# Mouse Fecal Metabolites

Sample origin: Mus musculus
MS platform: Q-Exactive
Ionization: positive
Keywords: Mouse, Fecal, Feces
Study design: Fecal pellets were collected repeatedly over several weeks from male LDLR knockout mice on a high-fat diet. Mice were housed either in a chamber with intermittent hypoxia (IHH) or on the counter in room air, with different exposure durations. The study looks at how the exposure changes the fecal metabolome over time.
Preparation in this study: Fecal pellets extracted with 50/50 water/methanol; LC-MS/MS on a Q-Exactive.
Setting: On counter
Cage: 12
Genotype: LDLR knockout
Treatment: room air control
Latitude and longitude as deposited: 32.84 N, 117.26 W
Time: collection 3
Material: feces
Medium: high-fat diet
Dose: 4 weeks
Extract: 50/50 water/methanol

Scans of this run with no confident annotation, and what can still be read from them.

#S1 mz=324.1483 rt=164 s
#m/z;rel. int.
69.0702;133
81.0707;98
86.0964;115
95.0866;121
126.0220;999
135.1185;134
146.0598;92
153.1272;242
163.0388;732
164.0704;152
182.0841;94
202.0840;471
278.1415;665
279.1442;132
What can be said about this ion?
Fragments: 278.1415 C12H24NO4S+, 163.0388 C9H7O3+, 126.0220 C2H8NO3S+. Ion C13H26NO6S+, likely [M+H]+ of C13H25NO6S; structure open. Likely class: Fatty Acyls. Confidence 0.85.
Possible structures for C13H25NO6S [M+H]+ (probability): O=C(O)CCCCCCCCCC(=O)NCCS(=O)(=O)O (in silico) 0.16 | none of these 0.84

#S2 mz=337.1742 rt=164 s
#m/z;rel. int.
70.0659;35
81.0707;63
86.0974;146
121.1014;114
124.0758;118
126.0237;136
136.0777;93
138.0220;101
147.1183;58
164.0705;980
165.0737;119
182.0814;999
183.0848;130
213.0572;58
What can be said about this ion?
Ion C17H25N2O5+, likely [M+H]+ of C17H24N2O5; structure open. A better scan would help confirm this. Confidence 0.78.

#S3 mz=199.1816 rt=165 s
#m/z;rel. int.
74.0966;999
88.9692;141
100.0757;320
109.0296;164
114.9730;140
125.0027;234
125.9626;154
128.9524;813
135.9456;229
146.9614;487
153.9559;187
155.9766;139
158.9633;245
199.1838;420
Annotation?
Fragment formulas: 100.0757 C5H10NO+, 74.0966 C4H12N+. Ion C11H23N2O+, likely [M+H]+ of C11H22N2O; structure open. Much of the strong signal is not assigned to this ion.
